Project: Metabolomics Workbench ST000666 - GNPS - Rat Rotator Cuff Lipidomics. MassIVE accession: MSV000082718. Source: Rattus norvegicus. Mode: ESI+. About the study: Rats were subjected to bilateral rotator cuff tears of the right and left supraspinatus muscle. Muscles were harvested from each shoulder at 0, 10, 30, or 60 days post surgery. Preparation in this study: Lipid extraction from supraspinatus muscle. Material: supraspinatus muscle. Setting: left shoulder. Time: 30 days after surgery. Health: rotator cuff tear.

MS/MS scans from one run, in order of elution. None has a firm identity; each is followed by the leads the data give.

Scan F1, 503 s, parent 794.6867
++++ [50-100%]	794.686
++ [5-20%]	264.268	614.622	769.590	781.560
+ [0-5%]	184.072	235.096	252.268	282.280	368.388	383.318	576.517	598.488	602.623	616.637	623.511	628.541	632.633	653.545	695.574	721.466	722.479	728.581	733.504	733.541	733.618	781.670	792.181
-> Ion formula C48H92NO7+; adduct and structure open.

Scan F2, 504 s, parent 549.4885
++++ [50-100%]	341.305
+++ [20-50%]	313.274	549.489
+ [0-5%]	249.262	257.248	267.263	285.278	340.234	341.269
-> Tentative composition C35H65O4+.
Assigned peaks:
  549.489 = C35H65O4+ (precursor)
  341.305 = C21H41O3+
  313.274 = C19H37O3+

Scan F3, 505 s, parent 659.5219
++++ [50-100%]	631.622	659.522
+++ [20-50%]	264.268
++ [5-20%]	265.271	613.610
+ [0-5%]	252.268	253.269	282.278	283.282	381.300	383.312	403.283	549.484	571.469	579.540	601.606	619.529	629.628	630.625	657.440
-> Tentative composition C39H72NaO6+. This scan alone may not settle the call.
